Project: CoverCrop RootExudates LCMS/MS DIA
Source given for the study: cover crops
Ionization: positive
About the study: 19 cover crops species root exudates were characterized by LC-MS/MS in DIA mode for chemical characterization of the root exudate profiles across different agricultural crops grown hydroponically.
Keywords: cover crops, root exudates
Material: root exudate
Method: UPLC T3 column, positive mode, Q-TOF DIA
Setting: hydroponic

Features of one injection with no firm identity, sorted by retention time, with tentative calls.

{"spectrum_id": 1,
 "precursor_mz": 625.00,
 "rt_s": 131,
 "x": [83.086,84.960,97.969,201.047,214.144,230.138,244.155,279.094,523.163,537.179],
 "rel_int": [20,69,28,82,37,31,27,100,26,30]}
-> Likely inorganic or metal-containing ion. A better scan would help confirm this. (p = 0.78)

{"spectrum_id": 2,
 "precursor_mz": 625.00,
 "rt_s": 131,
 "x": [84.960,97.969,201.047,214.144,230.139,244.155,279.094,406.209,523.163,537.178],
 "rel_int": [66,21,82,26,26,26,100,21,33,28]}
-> Likely inorganic or metal-containing ion. A better scan would help confirm this. (p = 0.78)

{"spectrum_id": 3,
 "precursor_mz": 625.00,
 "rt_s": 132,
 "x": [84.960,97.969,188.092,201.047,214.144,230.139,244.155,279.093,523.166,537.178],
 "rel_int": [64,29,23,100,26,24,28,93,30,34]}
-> Likely inorganic or metal-containing ion. A better scan would help confirm this. (p = 0.78)

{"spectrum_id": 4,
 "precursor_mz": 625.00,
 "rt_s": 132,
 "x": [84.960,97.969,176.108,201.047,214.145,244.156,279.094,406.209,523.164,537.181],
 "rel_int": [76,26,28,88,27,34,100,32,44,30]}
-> Likely inorganic or metal-containing ion. A better scan would help confirm this. (p = 0.78)

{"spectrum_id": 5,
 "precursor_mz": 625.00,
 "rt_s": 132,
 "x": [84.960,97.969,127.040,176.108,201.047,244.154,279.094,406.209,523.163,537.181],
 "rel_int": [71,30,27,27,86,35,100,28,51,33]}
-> Likely inorganic or metal-containing ion. A better scan would help confirm this. (p = 0.78)

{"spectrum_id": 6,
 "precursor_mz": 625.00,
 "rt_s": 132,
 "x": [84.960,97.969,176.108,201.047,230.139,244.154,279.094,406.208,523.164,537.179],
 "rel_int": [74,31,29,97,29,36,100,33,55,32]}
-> Likely inorganic or metal-containing ion. A better scan would help confirm this. (p = 0.78)

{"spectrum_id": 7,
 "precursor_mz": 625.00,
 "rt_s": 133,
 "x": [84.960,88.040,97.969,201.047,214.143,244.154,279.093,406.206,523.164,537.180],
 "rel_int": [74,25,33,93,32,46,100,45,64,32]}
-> Likely inorganic or metal-containing ion. A better scan would help confirm this. (p = 0.78)

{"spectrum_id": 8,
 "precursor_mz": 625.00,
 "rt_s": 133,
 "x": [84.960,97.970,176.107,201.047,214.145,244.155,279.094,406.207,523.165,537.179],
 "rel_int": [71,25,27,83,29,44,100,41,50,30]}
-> Likely inorganic or metal-containing ion. A better scan would help confirm this. (p = 0.78)

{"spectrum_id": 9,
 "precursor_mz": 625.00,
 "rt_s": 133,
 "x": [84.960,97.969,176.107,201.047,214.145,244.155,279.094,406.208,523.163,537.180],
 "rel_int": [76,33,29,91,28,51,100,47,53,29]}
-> Likely inorganic or metal-containing ion. A better scan would help confirm this. (p = 0.78)

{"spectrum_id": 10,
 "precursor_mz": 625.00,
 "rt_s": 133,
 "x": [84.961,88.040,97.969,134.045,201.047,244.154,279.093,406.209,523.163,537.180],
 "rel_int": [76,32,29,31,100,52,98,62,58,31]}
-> Likely inorganic or metal-containing ion. A better scan would help confirm this. (p = 0.78)

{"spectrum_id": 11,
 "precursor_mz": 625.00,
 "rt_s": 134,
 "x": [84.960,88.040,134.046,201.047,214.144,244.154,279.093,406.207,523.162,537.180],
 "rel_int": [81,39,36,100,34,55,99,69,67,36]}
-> Likely inorganic or metal-containing ion. A better scan would help confirm this. (p = 0.78)

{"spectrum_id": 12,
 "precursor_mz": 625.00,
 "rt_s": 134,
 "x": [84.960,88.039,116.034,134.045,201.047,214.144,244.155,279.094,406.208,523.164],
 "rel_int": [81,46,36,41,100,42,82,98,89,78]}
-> Likely inorganic or metal-containing ion. A better scan would help confirm this. (p = 0.78)

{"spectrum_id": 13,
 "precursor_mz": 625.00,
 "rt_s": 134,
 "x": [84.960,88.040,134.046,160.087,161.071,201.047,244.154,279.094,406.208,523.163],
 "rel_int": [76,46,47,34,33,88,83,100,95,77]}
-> Likely inorganic or metal-containing ion. A better scan would help confirm this. (p = 0.78)

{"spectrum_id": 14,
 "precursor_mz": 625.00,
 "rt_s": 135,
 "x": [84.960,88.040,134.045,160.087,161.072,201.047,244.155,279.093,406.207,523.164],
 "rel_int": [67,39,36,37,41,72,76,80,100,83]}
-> Likely inorganic or metal-containing ion. A better scan would help confirm this. (p = 0.78)

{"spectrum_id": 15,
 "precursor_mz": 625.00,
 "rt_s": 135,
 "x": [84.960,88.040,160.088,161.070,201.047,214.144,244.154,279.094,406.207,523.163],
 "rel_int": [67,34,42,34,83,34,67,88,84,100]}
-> Likely inorganic or metal-containing ion. A better scan would help confirm this. (p = 0.78)

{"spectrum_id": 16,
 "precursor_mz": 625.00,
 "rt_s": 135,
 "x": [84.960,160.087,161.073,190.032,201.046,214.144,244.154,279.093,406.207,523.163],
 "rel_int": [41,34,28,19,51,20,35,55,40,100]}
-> Likely inorganic or metal-containing ion. A better scan would help confirm this. (p = 0.78)

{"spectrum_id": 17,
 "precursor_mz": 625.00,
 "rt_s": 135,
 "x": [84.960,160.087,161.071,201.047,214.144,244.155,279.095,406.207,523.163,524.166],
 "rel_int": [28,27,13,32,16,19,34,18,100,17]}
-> Likely inorganic or metal-containing ion. A better scan would help confirm this. (p = 0.78)

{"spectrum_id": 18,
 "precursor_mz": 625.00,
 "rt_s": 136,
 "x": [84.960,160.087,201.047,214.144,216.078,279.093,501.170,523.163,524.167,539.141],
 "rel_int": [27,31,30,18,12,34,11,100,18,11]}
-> Likely inorganic or metal-containing ion. A better scan would help confirm this. (p = 0.78)

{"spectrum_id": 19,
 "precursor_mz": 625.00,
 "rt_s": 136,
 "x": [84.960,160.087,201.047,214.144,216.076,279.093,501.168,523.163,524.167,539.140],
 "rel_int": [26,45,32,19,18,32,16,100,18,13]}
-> Likely inorganic or metal-containing ion. A better scan would help confirm this. (p = 0.78)

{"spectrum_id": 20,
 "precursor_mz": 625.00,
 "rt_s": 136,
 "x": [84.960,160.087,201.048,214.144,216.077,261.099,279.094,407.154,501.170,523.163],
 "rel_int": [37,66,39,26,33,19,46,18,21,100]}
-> Likely inorganic or metal-containing ion. A better scan would help confirm this. (p = 0.78)

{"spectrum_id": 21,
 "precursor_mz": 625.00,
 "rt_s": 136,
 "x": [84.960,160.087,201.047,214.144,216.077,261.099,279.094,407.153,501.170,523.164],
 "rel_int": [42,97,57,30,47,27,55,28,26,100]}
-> Likely inorganic or metal-containing ion. A better scan would help confirm this. (p = 0.78)

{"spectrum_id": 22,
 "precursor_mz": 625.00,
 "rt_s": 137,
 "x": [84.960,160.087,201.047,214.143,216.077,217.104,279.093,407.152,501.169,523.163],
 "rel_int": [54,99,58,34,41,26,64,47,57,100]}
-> Likely inorganic or metal-containing ion. A better scan would help confirm this. (p = 0.78)

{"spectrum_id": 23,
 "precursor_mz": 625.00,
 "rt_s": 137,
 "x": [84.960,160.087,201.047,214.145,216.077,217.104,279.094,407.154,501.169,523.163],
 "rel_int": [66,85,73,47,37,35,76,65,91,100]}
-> Likely inorganic or metal-containing ion. A better scan would help confirm this. (p = 0.78)

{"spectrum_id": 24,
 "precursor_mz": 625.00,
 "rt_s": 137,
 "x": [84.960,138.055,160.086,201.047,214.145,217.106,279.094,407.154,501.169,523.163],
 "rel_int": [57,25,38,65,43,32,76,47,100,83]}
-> Likely inorganic or metal-containing ion. A better scan would help confirm this. (p = 0.78)

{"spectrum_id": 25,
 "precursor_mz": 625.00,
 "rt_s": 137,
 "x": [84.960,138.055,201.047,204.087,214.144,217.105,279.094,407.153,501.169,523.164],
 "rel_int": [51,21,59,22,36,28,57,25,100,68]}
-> Likely inorganic or metal-containing ion. A better scan would help confirm this. (p = 0.78)

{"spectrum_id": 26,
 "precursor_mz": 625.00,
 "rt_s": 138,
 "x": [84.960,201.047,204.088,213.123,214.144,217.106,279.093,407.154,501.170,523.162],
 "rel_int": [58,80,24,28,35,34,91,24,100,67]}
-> Likely inorganic or metal-containing ion. A better scan would help confirm this. (p = 0.78)

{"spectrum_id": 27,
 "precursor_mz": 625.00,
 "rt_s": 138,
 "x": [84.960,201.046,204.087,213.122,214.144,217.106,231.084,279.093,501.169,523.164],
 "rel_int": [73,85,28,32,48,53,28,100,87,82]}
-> Likely inorganic or metal-containing ion. A better scan would help confirm this. (p = 0.78)

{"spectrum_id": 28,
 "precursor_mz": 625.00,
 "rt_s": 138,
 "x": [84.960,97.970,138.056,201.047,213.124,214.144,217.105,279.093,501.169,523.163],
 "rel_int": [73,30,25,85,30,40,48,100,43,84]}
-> Likely inorganic or metal-containing ion. A better scan would help confirm this. (p = 0.78)

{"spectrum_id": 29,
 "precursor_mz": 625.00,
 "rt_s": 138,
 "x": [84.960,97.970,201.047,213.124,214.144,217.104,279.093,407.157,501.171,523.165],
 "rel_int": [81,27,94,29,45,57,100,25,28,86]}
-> Likely inorganic or metal-containing ion. A better scan would help confirm this. (p = 0.78)

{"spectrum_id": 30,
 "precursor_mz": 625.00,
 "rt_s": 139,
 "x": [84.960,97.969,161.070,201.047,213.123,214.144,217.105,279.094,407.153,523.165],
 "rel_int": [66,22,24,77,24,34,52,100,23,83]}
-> Likely inorganic or metal-containing ion. A better scan would help confirm this. (p = 0.78)

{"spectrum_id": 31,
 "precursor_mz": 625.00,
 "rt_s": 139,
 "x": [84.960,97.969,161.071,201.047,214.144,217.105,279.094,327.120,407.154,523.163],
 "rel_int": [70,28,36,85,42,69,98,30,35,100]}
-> Likely inorganic or metal-containing ion. A better scan would help confirm this. (p = 0.78)

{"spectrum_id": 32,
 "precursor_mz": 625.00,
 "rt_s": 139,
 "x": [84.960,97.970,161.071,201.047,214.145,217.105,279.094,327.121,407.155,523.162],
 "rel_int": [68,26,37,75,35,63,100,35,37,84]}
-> Likely inorganic or metal-containing ion. A better scan would help confirm this. (p = 0.78)

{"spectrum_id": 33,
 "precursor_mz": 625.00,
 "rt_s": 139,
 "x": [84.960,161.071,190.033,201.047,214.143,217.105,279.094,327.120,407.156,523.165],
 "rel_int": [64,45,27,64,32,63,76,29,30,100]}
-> Likely inorganic or metal-containing ion. A better scan would help confirm this. (p = 0.78)

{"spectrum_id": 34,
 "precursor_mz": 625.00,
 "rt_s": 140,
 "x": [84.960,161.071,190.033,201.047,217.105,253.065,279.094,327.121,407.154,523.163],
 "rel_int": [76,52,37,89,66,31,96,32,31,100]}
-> Likely inorganic or metal-containing ion. A better scan would help confirm this. (p = 0.78)
